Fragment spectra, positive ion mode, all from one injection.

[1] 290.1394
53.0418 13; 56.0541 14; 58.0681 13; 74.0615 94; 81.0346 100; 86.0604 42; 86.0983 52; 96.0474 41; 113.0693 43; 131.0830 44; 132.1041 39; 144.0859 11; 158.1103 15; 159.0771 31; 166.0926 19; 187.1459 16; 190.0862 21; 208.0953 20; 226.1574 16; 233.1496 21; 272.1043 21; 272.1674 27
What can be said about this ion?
By mass alone: 86.0604 C4H8NO+, 81.0346 C5H5O+. No confident formula. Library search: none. Retention 2.6 min.

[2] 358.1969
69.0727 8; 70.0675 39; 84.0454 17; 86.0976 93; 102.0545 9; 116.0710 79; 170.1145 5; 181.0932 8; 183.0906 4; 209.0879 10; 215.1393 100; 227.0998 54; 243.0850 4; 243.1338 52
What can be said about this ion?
[M+H]+ of C16H27N3O6; a weak lead is Ile-Glu-Pro, CCC(C)C(N)C(=O)NC(CCC(=O)O)C(=O)N1CCCC1C(=O)O or something close to it. Class: Carboxylic acids and derivatives. Retention 2.6 min.
Possible structures for C16H27N3O6 [M+H]+ (probability): Glu-Leu-Pro, CC(C)CC(NC(=O)C(N)CCC(=O)O)C(=O)N1CCCC1C(=O)O: 9% | Ile-Glu-Pro, CCC(C)C(N)C(=O)NC(CCC(=O)O)C(=O)N1CCCC1C(=O)O: 5% | Leu-Glu-Pro, CC(C)CC(N)C(=O)NC(CCC(=O)O)C(=O)N1CCCC1C(=O)O: 4% | Glu-Ile-Pro, CCC(C)C(NC(=O)C(N)CCC(=O)O)C(=O)N1CCCC1C(=O)O: 3% | other: 79%

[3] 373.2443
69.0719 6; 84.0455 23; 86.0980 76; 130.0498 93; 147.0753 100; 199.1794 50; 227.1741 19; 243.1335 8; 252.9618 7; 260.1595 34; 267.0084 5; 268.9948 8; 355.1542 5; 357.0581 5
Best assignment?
Ion formula C17H33N4O5+; adduct and structure open. Retention 2.6 min.

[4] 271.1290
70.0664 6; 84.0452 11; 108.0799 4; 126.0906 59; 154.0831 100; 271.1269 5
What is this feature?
By mass alone: 84.0452 C4H6NO+, 70.0664 C4H8N+. No confident formula. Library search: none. Retention 2.6 min.

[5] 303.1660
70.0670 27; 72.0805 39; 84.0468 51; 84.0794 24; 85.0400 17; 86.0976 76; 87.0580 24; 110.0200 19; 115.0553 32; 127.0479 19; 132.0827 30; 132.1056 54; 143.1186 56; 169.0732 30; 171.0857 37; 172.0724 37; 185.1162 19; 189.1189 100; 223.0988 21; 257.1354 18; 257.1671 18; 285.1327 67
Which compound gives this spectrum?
Tentative composition C12H23N4O5+. This spectrum alone may not be enough to confirm it. Retention 2.6 min.

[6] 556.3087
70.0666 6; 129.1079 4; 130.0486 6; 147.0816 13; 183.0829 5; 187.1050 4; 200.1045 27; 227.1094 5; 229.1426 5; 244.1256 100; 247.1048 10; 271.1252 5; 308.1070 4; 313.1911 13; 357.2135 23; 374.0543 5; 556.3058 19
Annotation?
Tentative composition C24H42N7O8+. Retention 2.6 min.

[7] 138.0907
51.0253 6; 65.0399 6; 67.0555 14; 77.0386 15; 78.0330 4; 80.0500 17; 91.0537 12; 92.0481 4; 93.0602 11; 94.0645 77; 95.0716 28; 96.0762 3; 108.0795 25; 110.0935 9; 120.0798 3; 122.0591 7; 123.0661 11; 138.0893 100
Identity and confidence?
Losses from the precursor: CH2O to 108.0795. By mass alone: 80.0500 C5H6N+, 77.0386 C6H5+. No confident formula. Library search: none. Retention 2.7 min.

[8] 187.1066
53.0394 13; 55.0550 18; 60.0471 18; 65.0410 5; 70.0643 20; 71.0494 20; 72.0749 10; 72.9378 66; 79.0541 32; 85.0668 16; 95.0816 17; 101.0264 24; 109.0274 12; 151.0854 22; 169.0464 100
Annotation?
Losses from the precursor: 2 H2O to 151.0854. By mass alone: 79.0541 C6H7+, 70.0643 C4H8N+, 55.0550 C4H7+. Possible markers: 70.0643 (proline immonium). No confident formula. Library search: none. Retention 2.7 min.

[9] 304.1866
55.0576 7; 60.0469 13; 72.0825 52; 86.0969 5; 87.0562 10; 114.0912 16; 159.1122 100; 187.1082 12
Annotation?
[M+H]+ of C13H25N3O5; a weak lead is Ser-Val-Val, CC(C)C(NC(=O)C(NC(=O)C(N)CO)C(C)C)C(=O)O or something close to it. Retention 2.7 min.
Possible structures for C13H25N3O5 [M+H]+ (probability): Ser-Val-Val, CC(C)C(NC(=O)C(NC(=O)C(N)CO)C(C)C)C(=O)O: 64% | other: 36%

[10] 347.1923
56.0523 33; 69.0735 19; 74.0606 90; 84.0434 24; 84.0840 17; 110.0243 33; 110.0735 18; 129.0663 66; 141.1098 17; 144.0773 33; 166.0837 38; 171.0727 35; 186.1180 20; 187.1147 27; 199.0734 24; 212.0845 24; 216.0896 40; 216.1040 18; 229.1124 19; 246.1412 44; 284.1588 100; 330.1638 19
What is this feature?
Tentative composition C14H27N4O6+. Retention 2.7 min.
Possible structures for C14H26N4O6 [M+H]+ (probability): Thr-Asn-Ile, CCC(C)C(NC(=O)C(CC(N)=O)NC(=O)C(N)C(C)O)C(=O)O: 13% | Thr-Asn-Leu, CC(C)CC(NC(=O)C(CC(N)=O)NC(=O)C(N)C(C)O)C(=O)O: 6% | Gln-Ser-Leu, CC(C)CC(NC(=O)C(CO)NC(=O)C(N)CCC(N)=O)C(=O)O: 3% | other: 78%

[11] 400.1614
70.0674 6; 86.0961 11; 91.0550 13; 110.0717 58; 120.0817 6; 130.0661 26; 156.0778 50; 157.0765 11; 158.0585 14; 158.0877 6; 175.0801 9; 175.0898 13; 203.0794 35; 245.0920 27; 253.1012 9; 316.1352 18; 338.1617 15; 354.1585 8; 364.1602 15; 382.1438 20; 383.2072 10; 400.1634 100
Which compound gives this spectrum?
Losses from the precursor: CH2O2 to 354.1585. By mass alone: 130.0661 C9H8N+, 91.0550 C7H7+, 86.0961 C5H12N+. Possible markers: 130.0661 (indole methylene), 91.0550 (benzyl or tropylium), 86.0961 (leucine or isoleucine immonium). No confident formula. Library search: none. Retention 2.7 min.

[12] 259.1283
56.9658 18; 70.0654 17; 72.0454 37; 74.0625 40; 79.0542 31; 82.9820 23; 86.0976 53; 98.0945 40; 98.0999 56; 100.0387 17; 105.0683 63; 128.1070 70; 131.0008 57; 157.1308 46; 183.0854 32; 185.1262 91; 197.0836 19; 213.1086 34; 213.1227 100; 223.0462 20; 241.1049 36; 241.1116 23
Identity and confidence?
Losses from the precursor: CH2O2 to 213.1227. Likely formula C11H18N2O5 ([M+H]+, ion C11H19N2O5+). Retention 2.7 min.

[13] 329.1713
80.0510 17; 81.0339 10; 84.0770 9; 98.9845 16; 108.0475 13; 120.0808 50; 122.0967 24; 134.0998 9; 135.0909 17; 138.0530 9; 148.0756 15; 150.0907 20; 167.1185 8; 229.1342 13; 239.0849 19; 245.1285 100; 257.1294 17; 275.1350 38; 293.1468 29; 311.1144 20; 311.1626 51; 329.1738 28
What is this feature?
Losses from the precursor: H2O to 311.1626. Likely formula C15H24N2O6 ([M+H]+, ion C15H25N2O6+). Retention 2.7 min.
Possible structures for C15H24N2O6 [M+H]+ (probability): O=Cc1cccn1CCCCNCC(=O)C(O)C(O)C(O)CO (in silico): 12% | other: 88%

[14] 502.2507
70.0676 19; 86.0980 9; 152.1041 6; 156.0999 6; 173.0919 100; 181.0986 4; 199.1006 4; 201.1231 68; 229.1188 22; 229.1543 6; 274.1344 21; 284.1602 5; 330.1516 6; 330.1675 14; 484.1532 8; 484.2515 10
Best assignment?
Tentative composition C21H36N5O9+. This spectrum alone may not be enough to confirm it. Retention 2.7 min.

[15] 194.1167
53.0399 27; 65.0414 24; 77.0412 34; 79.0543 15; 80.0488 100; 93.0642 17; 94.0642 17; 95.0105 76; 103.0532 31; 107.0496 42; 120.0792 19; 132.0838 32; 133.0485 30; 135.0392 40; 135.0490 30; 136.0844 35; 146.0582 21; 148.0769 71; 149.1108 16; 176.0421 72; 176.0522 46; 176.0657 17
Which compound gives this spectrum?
Losses from the precursor: C3H9NO2 to 103.0532. By mass alone: 79.0543 C6H7+. No confident formula. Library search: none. Retention 2.7 min.

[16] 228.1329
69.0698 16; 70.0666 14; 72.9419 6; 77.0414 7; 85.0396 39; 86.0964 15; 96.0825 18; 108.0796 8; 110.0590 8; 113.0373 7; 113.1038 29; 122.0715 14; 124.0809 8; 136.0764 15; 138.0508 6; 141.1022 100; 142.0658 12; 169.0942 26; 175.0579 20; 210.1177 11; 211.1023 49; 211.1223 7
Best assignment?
Tentative composition C10H18N3O3+. This ion alone may not settle the call. Retention 2.7 min.

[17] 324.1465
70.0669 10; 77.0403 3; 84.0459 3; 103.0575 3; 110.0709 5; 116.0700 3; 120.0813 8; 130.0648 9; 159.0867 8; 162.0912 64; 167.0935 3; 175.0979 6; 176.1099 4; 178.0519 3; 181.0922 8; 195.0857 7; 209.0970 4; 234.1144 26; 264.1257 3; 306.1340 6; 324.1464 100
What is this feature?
By mass alone: 130.0648 C9H8N+, 120.0813 C8H10N+, 110.0709 C5H8N3+. No confident formula. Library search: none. Retention 2.7 min.

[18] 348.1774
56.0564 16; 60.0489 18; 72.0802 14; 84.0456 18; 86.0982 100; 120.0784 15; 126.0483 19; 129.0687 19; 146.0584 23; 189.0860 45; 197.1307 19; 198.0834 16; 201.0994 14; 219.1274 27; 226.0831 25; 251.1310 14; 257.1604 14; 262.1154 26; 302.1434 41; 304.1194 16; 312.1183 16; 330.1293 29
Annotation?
By mass alone: 84.0456 C4H6NO+, 72.0802 C4H10N+. Possible markers: 84.0456 (glutamate or glutamine fragment). No confident formula. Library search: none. Retention 2.7 min.

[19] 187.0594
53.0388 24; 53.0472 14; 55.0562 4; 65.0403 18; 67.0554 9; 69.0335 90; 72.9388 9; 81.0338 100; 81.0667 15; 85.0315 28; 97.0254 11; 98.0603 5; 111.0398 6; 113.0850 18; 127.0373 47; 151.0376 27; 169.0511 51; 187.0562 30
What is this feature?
Likely formula C8H10O5 ([M+H]+, ion C8H11O5+). Retention 2.7 min.

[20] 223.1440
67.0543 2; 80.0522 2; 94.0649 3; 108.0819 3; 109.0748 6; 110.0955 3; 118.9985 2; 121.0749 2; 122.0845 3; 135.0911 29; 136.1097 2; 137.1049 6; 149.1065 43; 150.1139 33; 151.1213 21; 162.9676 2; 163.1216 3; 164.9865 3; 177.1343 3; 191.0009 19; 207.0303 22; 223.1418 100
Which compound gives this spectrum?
By mass alone: 108.0819 C7H10N+, 94.0649 C6H8N+. No confident formula. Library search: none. Retention 2.7 min.

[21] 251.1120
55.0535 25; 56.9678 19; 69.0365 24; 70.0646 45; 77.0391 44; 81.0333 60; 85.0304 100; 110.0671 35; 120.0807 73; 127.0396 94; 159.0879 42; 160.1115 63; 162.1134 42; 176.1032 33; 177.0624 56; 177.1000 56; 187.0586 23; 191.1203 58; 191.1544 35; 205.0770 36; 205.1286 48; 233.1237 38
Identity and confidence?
By mass alone: 120.0807 C8H10N+, 77.0391 C6H5+, 70.0646 C4H8N+. Possible markers: 120.0807 (phenylalanine immonium), 70.0646 (proline immonium). No confident formula. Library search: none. Retention 2.7 min.

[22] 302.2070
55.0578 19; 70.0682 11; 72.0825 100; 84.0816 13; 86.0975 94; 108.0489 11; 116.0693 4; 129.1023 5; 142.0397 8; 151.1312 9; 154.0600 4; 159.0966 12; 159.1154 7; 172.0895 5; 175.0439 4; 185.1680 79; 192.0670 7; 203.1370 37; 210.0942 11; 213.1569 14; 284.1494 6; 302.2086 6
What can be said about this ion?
Ion formula C14H28N3O4+; adduct and structure open. A better scan would help confirm this. Some main peaks are unassigned, so the spectrum may be mixed. Retention 2.7 min.

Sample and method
Source given for the study: vinegar
MS platform: Agilent 5977B,  TripleTOF5600
This injection: material: commercial vinegar
Project: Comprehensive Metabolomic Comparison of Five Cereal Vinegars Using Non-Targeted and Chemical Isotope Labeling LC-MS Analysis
Keywords: GC-MS, LC-MS
